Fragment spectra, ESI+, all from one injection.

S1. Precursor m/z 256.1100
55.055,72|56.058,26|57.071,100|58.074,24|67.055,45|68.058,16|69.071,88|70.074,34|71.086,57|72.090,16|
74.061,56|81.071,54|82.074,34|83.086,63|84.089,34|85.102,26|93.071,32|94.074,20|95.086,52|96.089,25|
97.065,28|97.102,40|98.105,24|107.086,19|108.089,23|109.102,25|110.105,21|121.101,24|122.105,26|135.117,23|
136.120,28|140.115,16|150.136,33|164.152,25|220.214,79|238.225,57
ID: Ion formula probably C13H19ClNO2+. This scan alone may not settle the call. Estimated probability 0.75. RT 376 s.
Fragment ions: 55.055 C4H7+ | 57.071 C4H9+ (loss of C9H10ClNO2) | 67.055 C5H7+ (loss of C8H12ClNO2) | 69.071 C5H9+ (loss of C8H10ClNO2) | 71.086 C5H11+ (loss of C8H8ClNO2) | 74.061 C3H8NO+ (loss of C10H11ClO) | 81.071 C6H9+ (loss of C7H10ClNO2) | 83.086 C6H11+ (loss of C7H8ClNO2) | 85.102 C6H13+ (loss of C7H6ClNO2) | 93.071 C7H9+ (loss of C6H10ClNO2) | 95.086 C7H11+ (loss of C6H8ClNO2) | 97.065 C6H9O+ (loss of C7H10ClNO) | 97.102 C7H13+ (loss of C6H6ClNO2) | 107.086 C8H11+ (loss of C5H8ClNO2) | 109.102 C8H13+ (loss of C5H6ClNO2) | 135.117 C10H15+ (loss of C3H4ClNO2)

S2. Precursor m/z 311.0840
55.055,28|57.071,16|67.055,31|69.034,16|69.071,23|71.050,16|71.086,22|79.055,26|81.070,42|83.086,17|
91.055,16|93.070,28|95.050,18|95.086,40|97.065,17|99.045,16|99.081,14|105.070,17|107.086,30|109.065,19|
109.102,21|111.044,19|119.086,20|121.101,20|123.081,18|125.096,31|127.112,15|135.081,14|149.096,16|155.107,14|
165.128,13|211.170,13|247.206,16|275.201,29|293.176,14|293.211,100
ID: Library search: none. Formula: undetermined. Fragments with one fitting formula: 119.086 C9H11+, 109.102 C8H13+, 107.086 C8H11+, 105.070 C8H9+, 95.086 C7H11+, 93.070 C7H9+, 91.055 C7H7+, 83.086 C6H11+, 81.070 C6H9+, 79.055 C6H7+, 71.086 C5H11+, 71.050 C4H7O+, 69.071 C5H9+, 69.034 C4H5O+, 67.055 C5H7+, 57.071 C4H9+, 55.055 C4H7+. Commonly read as 91.055 (benzyl or tropylium), though other structures fit. RT 376 s.

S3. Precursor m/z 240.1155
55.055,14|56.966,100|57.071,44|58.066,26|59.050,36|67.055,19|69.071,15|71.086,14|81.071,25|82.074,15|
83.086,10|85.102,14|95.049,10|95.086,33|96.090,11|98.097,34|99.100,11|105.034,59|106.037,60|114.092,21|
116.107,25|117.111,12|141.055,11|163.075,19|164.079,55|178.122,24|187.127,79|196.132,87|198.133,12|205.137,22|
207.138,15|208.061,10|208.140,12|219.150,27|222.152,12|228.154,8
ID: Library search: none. Formula: undetermined. Fragments with one fitting formula: 98.097 C6H12N+, 95.086 C7H11+, 85.102 C6H13+, 83.086 C6H11+, 81.071 C6H9+, 71.086 C5H11+, 69.071 C5H9+, 67.055 C5H7+, 59.050 C3H7O+, 58.066 C3H8N+, 57.071 C4H9+, 55.055 C4H7+. RT 376 s.

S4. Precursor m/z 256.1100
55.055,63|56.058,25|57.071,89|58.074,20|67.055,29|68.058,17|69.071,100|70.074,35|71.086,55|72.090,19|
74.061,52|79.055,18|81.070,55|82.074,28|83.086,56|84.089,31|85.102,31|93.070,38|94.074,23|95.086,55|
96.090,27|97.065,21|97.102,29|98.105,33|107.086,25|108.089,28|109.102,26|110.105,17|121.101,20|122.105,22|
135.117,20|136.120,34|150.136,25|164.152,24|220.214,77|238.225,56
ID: Ion formula probably C13H19ClNO2+. This scan alone may not settle the call. Estimated probability 0.75. RT 377 s.
Fragment ions: 55.055 C4H7+ | 57.071 C4H9+ (loss of C9H10ClNO2) | 67.055 C5H7+ (loss of C8H12ClNO2) | 69.071 C5H9+ (loss of C8H10ClNO2) | 71.086 C5H11+ (loss of C8H8ClNO2) | 74.061 C3H8NO+ (loss of C10H11ClO) | 79.055 C6H7+ (loss of C7H12ClNO2) | 81.070 C6H9+ (loss of C7H10ClNO2) | 83.086 C6H11+ (loss of C7H8ClNO2) | 85.102 C6H13+ (loss of C7H6ClNO2) | 93.070 C7H9+ (loss of C6H10ClNO2) | 95.086 C7H11+ (loss of C6H8ClNO2) | 97.065 C6H9O+ (loss of C7H10ClNO) | 97.102 C7H13+ (loss of C6H6ClNO2) | 107.086 C8H11+ (loss of C5H8ClNO2) | 109.102 C8H13+ (loss of C5H6ClNO2) | 135.117 C10H15+ (loss of C3H4ClNO2)

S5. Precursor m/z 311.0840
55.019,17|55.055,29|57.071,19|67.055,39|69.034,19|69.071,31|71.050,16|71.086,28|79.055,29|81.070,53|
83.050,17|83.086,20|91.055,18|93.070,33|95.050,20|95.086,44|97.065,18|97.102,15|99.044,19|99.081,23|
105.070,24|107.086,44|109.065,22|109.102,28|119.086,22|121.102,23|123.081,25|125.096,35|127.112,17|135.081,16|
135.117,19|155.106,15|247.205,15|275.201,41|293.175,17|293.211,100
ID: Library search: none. Formula: undetermined. Fragments with one fitting formula: 119.086 C9H11+, 109.102 C8H13+, 107.086 C8H11+, 105.070 C8H9+, 97.102 C7H13+, 97.065 C6H9O+, 95.086 C7H11+, 93.070 C7H9+, 91.055 C7H7+, 83.086 C6H11+, 83.050 C5H7O+, 81.070 C6H9+, 79.055 C6H7+, 71.086 C5H11+, 71.050 C4H7O+, 69.071 C5H9+, 69.034 C4H5O+, 67.055 C5H7+, 57.071 C4H9+, 55.055 C4H7+, 55.019 C3H3O+. Commonly read as 91.055 (benzyl or tropylium), though other structures fit. RT 377 s.

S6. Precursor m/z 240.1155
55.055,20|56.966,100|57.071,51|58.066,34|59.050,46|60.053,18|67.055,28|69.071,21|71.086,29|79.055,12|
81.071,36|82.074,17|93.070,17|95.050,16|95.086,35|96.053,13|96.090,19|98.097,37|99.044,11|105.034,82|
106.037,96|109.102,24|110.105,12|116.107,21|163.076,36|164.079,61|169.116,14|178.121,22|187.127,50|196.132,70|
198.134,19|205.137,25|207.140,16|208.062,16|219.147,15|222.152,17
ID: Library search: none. Formula: undetermined. Fragments with one fitting formula: 109.102 C8H13+, 98.097 C6H12N+, 95.086 C7H11+, 95.050 C6H7O+, 93.070 C7H9+, 81.071 C6H9+, 79.055 C6H7+, 71.086 C5H11+, 69.071 C5H9+, 67.055 C5H7+, 59.050 C3H7O+, 58.066 C3H8N+, 57.071 C4H9+, 55.055 C4H7+. RT 377 s.

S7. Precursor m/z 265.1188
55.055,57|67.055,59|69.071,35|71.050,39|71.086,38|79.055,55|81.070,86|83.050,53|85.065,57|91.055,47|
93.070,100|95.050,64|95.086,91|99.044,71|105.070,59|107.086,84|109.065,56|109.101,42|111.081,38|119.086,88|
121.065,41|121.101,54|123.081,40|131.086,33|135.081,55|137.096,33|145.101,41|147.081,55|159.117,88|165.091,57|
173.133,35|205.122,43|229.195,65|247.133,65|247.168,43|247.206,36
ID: Ion formula C13H17N2O4+; adduct and structure open. This scan alone may not settle the call. Estimated probability 0.94. RT 377 s.
Fragment ions: 55.055 C4H7+ | 67.055 C5H7+ (loss of C8H10N2O4) | 69.071 C5H9+ (loss of C8H8N2O4) | 71.050 C4H7O+ (loss of C9H10N2O3) | 71.086 C5H11+ (loss of C8H6N2O4) | 79.055 C6H7+ (loss of C7H10N2O4) | 81.070 C6H9+ (loss of C7H8N2O4) | 83.050 C5H7O+ (loss of C8H10N2O3) | 85.065 C5H9O+ (loss of C8H8N2O3) | 91.055 C7H7+ (loss of C6H10N2O4) | 93.070 C7H9+ (loss of C6H8N2O4) | 95.050 C6H7O+ (loss of C7H10N2O3) | 95.086 C7H11+ (loss of C6H6N2O4) | 99.044 C5H7O2+ (loss of C8H10N2O2) | 105.070 C8H9+ (loss of C5H8N2O4) | 107.086 C8H11+ (loss of C5H6N2O4) | 109.065 C7H9O+ (loss of C6H8N2O3) | 109.101 C8H13+ (loss of C5H4N2O4) | 111.081 C7H11O+ (loss of C6H6N2O3) | 119.086 C9H11+ (loss of C4H6N2O4) | 121.065 C8H9O+ (loss of C5H8N2O3) | 123.081 C8H11O+ (loss of C5H6N2O3) | 131.086 C10H11+ (loss of C3H6N2O4) | 135.081 C9H11O+ (loss of C4H6N2O3) | 137.096 C9H13O+ (loss of C4H4N2O3) | 145.101 C11H13+ (loss of C2H4N2O4) | 147.081 C10H11O+ (loss of C3H6N2O3) | 159.117 C12H15+ (loss of CH2N2O4) | 165.091 C10H13O2+ (loss of C3H4N2O2)

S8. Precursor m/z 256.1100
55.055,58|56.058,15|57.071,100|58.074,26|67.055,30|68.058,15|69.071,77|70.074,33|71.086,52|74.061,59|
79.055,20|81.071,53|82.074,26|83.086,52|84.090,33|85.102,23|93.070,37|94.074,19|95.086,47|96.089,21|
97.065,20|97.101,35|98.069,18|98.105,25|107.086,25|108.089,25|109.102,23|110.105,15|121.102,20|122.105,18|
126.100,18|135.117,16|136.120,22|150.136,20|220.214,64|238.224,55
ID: Ion formula probably C13H19ClNO2+. This scan alone may not settle the call. Estimated probability 0.75. RT 377 s.
Fragment ions: 55.055 C4H7+ | 57.071 C4H9+ (loss of C9H10ClNO2) | 67.055 C5H7+ (loss of C8H12ClNO2) | 69.071 C5H9+ (loss of C8H10ClNO2) | 71.086 C5H11+ (loss of C8H8ClNO2) | 74.061 C3H8NO+ (loss of C10H11ClO) | 79.055 C6H7+ (loss of C7H12ClNO2) | 81.071 C6H9+ (loss of C7H10ClNO2) | 83.086 C6H11+ (loss of C7H8ClNO2) | 85.102 C6H13+ (loss of C7H6ClNO2) | 93.070 C7H9+ (loss of C6H10ClNO2) | 95.086 C7H11+ (loss of C6H8ClNO2) | 97.065 C6H9O+ (loss of C7H10ClNO) | 97.101 C7H13+ (loss of C6H6ClNO2) | 107.086 C8H11+ (loss of C5H8ClNO2) | 109.102 C8H13+ (loss of C5H6ClNO2) | 135.117 C10H15+ (loss of C3H4ClNO2)

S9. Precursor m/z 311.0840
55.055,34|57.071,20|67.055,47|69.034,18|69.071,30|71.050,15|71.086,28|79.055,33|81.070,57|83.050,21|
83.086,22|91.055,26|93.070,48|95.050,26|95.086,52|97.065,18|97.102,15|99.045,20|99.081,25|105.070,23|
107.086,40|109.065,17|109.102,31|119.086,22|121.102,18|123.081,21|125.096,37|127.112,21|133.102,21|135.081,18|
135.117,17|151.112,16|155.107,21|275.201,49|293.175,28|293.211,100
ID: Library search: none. Formula: undetermined. Fragments with one fitting formula: 119.086 C9H11+, 109.102 C8H13+, 109.065 C7H9O+, 107.086 C8H11+, 105.070 C8H9+, 99.045 C5H7O2+, 97.102 C7H13+, 95.086 C7H11+, 93.070 C7H9+, 91.055 C7H7+, 83.086 C6H11+, 83.050 C5H7O+, 81.070 C6H9+, 79.055 C6H7+, 71.086 C5H11+, 71.050 C4H7O+, 69.071 C5H9+, 69.034 C4H5O+, 67.055 C5H7+, 57.071 C4H9+, 55.055 C4H7+. Commonly read as 91.055 (benzyl or tropylium), though other structures fit. RT 378 s.

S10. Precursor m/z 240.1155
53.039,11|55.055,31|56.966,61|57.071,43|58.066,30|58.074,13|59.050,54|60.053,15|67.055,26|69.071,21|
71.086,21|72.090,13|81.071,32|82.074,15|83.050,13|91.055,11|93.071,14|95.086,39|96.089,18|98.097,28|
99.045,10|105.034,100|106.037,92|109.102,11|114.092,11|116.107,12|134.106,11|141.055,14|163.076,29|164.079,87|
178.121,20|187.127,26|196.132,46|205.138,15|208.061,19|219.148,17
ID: Likely formula C13H18ClNO ([M+H]+, ion C13H19ClNO+). This scan alone may not settle the call. Estimated probability 0.71. RT 378 s.
Fragment ions: 53.039 C4H5+ (loss of C9H14ClNO) | 55.055 C4H7+ (loss of C9H12ClNO) | 57.071 C4H9+ (loss of C9H10ClNO) | 58.066 C3H8N+ (loss of C10H11ClO) | 59.050 C3H7O+ (loss of C10H12ClN) | 67.055 C5H7+ (loss of C8H12ClNO) | 69.071 C5H9+ (loss of C8H10ClNO) | 71.086 C5H11+ (loss of C8H8ClNO) | 81.071 C6H9+ (loss of C7H10ClNO) | 83.050 C5H7O+ (loss of C8H12ClN) | 91.055 C7H7+ (loss of C6H12ClNO) | 93.071 C7H9+ (loss of C6H10ClNO) | 95.086 C7H11+ (loss of C6H8ClNO) | 98.097 C6H12N+ (loss of C7H7ClO) | 105.034 C7H5O+ (loss of C6H14ClN) | 109.102 C8H13+ (loss of C5H6ClNO) | 114.092 C6H12NO+ (loss of C7H7Cl) | 116.107 C6H14NO+ (loss of C7H5Cl)
Ranked candidates for C13H18ClNO [M+H]+: N-(6-chlorohexyl)benzamide, O=C(NCCCCCCCl)c1ccccc1: 0.21 | N-butyl-N-(2-chloroethyl)benzamide, CCCCN(CCCl)C(=O)c1ccccc1: 0.06 | something else: 0.73

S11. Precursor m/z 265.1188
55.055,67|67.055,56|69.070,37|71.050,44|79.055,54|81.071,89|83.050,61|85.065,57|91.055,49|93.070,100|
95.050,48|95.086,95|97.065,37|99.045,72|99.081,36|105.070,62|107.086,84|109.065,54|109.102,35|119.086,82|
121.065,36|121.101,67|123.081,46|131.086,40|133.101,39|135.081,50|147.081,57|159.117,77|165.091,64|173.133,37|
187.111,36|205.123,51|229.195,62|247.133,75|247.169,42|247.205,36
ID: Ion formula C13H17N2O4+; adduct and structure open. This scan alone may not settle the call. Estimated probability 0.94. RT 378 s.
Fragment ions: 55.055 C4H7+ | 67.055 C5H7+ (loss of C8H10N2O4) | 69.070 C5H9+ (loss of C8H8N2O4) | 71.050 C4H7O+ (loss of C9H10N2O3) | 79.055 C6H7+ (loss of C7H10N2O4) | 81.071 C6H9+ (loss of C7H8N2O4) | 83.050 C5H7O+ (loss of C8H10N2O3) | 85.065 C5H9O+ (loss of C8H8N2O3) | 91.055 C7H7+ (loss of C6H10N2O4) | 93.070 C7H9+ (loss of C6H8N2O4) | 95.050 C6H7O+ (loss of C7H10N2O3) | 95.086 C7H11+ (loss of C6H6N2O4) | 97.065 C6H9O+ (loss of C7H8N2O3) | 99.045 C5H7O2+ (loss of C8H10N2O2) | 99.081 C6H11O+ (loss of C7H6N2O3) | 105.070 C8H9+ (loss of C5H8N2O4) | 107.086 C8H11+ (loss of C5H6N2O4) | 109.065 C7H9O+ (loss of C6H8N2O3) | 109.102 C8H13+ (loss of C5H4N2O4) | 119.086 C9H11+ (loss of C4H6N2O4) | 121.065 C8H9O+ (loss of C5H8N2O3) | 123.081 C8H11O+ (loss of C5H6N2O3) | 131.086 C10H11+ (loss of C3H6N2O4) | 133.101 C10H13+ (loss of C3H4N2O4) | 135.081 C9H11O+ (loss of C4H6N2O3) | 147.081 C10H11O+ (loss of C3H6N2O3) | 159.117 C12H15+ (loss of CH2N2O4) | 165.091 C10H13O2+ (loss of C3H4N2O2)

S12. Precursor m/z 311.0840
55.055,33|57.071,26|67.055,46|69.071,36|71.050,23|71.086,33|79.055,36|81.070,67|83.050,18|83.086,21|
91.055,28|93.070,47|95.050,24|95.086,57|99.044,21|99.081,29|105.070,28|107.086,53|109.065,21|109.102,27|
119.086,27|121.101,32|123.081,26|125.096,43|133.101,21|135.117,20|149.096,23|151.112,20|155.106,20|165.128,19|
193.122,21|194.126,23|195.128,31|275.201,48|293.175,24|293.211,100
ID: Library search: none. Formula: undetermined. Fragments with one fitting formula: 119.086 C9H11+, 109.102 C8H13+, 107.086 C8H11+, 105.070 C8H9+, 95.086 C7H11+, 93.070 C7H9+, 91.055 C7H7+, 83.086 C6H11+, 83.050 C5H7O+, 81.070 C6H9+, 79.055 C6H7+, 71.086 C5H11+, 71.050 C4H7O+, 69.071 C5H9+, 67.055 C5H7+, 57.071 C4H9+, 55.055 C4H7+. Commonly read as 91.055 (benzyl or tropylium), though other structures fit. RT 378 s.

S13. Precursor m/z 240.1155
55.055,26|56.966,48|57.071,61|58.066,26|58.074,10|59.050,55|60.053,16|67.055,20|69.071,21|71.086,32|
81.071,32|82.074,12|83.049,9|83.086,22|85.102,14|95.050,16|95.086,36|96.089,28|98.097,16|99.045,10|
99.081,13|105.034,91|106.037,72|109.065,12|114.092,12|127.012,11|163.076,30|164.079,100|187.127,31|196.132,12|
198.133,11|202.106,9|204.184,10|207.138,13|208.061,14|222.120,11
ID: Likely formula C13H18ClNO ([M+H]+, ion C13H19ClNO+). This scan alone may not settle the call. Estimated probability 0.72. RT 378 s.
Fragment ions: 55.055 C4H7+ (loss of C9H12ClNO) | 57.071 C4H9+ (loss of C9H10ClNO) | 58.066 C3H8N+ (loss of C10H11ClO) | 59.050 C3H7O+ (loss of C10H12ClN) | 67.055 C5H7+ (loss of C8H12ClNO) | 69.071 C5H9+ (loss of C8H10ClNO) | 71.086 C5H11+ (loss of C8H8ClNO) | 81.071 C6H9+ (loss of C7H10ClNO) | 83.049 C5H7O+ (loss of C8H12ClN) | 83.086 C6H11+ (loss of C7H8ClNO) | 85.102 C6H13+ (loss of C7H6ClNO) | 95.050 C6H7O+ (loss of C7H12ClN) | 95.086 C7H11+ (loss of C6H8ClNO) | 98.097 C6H12N+ (loss of C7H7ClO) | 99.081 C6H11O+ (loss of C7H8ClN) | 105.034 C7H5O+ (loss of C6H14ClN) | 109.065 C7H9O+ (loss of C6H10ClN) | 114.092 C6H12NO+ (loss of C7H7Cl)
Ranked candidates for C13H18ClNO [M+H]+: N-(6-chlorohexyl)benzamide, O=C(NCCCCCCCl)c1ccccc1: 0.24 | N-butyl-N-(2-chloroethyl)benzamide, CCCCN(CCCl)C(=O)c1ccccc1: 0.07 | something else: 0.69

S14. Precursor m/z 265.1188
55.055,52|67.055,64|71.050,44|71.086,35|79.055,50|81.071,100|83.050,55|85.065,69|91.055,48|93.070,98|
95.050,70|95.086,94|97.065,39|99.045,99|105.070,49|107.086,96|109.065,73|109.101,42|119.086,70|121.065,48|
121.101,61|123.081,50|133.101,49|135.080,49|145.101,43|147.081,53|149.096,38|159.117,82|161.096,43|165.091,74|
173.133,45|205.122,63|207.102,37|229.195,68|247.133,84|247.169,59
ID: Ion formula C13H17N2O4+; adduct and structure open. This scan alone may not settle the call. Estimated probability 0.94. RT 378 s.
Fragment ions: 55.055 C4H7+ | 67.055 C5H7+ (loss of C8H10N2O4) | 71.050 C4H7O+ (loss of C9H10N2O3) | 71.086 C5H11+ (loss of C8H6N2O4) | 79.055 C6H7+ (loss of C7H10N2O4) | 81.071 C6H9+ (loss of C7H8N2O4) | 83.050 C5H7O+ (loss of C8H10N2O3) | 85.065 C5H9O+ (loss of C8H8N2O3) | 91.055 C7H7+ (loss of C6H10N2O4) | 93.070 C7H9+ (loss of C6H8N2O4) | 95.050 C6H7O+ (loss of C7H10N2O3) | 95.086 C7H11+ (loss of C6H6N2O4) | 97.065 C6H9O+ (loss of C7H8N2O3) | 99.045 C5H7O2+ (loss of C8H10N2O2) | 105.070 C8H9+ (loss of C5H8N2O4) | 107.086 C8H11+ (loss of C5H6N2O4) | 109.065 C7H9O+ (loss of C6H8N2O3) | 109.101 C8H13+ (loss of C5H4N2O4) | 119.086 C9H11+ (loss of C4H6N2O4) | 121.065 C8H9O+ (loss of C5H8N2O3) | 123.081 C8H11O+ (loss of C5H6N2O3) | 133.101 C10H13+ (loss of C3H4N2O4) | 135.080 C9H11O+ (loss of C4H6N2O3) | 145.101 C11H13+ (loss of C2H4N2O4) | 147.081 C10H11O+ (loss of C3H6N2O3) | 149.096 C10H13O+ (loss of C3H4N2O3) | 159.117 C12H15+ (loss of CH2N2O4) | 161.096 C11H13O+ (loss of C2H4N2O3) | 165.091 C10H13O2+ (loss of C3H4N2O2) | 207.102 C12H15O3+ (loss of CH2N2O)

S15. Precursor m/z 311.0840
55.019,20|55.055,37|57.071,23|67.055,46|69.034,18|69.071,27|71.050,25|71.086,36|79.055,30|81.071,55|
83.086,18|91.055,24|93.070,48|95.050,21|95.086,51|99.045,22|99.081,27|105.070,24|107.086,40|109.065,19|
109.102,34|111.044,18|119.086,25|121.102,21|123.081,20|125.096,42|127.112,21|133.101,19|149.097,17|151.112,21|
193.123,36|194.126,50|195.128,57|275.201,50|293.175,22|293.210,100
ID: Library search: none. Formula: undetermined. Fragments with one fitting formula: 119.086 C9H11+, 109.102 C8H13+, 107.086 C8H11+, 105.070 C8H9+, 95.086 C7H11+, 95.050 C6H7O+, 93.070 C7H9+, 91.055 C7H7+, 83.086 C6H11+, 81.071 C6H9+, 79.055 C6H7+, 71.086 C5H11+, 71.050 C4H7O+, 69.071 C5H9+, 69.034 C4H5O+, 67.055 C5H7+, 57.071 C4H9+, 55.055 C4H7+, 55.019 C3H3O+. Commonly read as 91.055 (benzyl or tropylium), though other structures fit. RT 379 s.

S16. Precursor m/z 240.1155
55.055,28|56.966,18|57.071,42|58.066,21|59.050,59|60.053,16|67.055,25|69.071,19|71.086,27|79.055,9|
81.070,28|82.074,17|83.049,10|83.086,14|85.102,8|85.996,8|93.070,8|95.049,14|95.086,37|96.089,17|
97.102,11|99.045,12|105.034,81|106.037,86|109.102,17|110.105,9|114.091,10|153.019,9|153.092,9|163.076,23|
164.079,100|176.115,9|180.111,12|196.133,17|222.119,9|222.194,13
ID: Likely formula C13H18ClNO ([M+H]+, ion C13H19ClNO+). This scan alone may not settle the call. Estimated probability 0.71. RT 379 s.
Fragment ions: 55.055 C4H7+ (loss of C9H12ClNO) | 57.071 C4H9+ (loss of C9H10ClNO) | 58.066 C3H8N+ (loss of C10H11ClO) | 59.050 C3H7O+ (loss of C10H12ClN) | 67.055 C5H7+ (loss of C8H12ClNO) | 69.071 C5H9+ (loss of C8H10ClNO) | 71.086 C5H11+ (loss of C8H8ClNO) | 79.055 C6H7+ (loss of C7H12ClNO) | 81.070 C6H9+ (loss of C7H10ClNO) | 83.049 C5H7O+ (loss of C8H12ClN) | 83.086 C6H11+ (loss of C7H8ClNO) | 85.102 C6H13+ (loss of C7H6ClNO) | 93.070 C7H9+ (loss of C6H10ClNO) | 95.049 C6H7O+ (loss of C7H12ClN) | 95.086 C7H11+ (loss of C6H8ClNO) | 97.102 C7H13+ (loss of C6H6ClNO) | 105.034 C7H5O+ (loss of C6H14ClN) | 109.102 C8H13+ (loss of C5H6ClNO) | 114.091 C6H12NO+ (loss of C7H7Cl)
Ranked candidates for C13H18ClNO [M+H]+: N-(6-chlorohexyl)benzamide, O=C(NCCCCCCCl)c1ccccc1: 0.21 | N-butyl-N-(2-chloroethyl)benzamide, CCCCN(CCCl)C(=O)c1ccccc1: 0.06 | something else: 0.73

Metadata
Source given for the study: chemicals
Acquired on: Q Exactive Plus
Sample metadata: setting: Bench surface; dose: 1 uM; time: 10080 min; material: phenylacetyl L-glutamine
Project: Swabbing Project Massive Documents data
Keywords: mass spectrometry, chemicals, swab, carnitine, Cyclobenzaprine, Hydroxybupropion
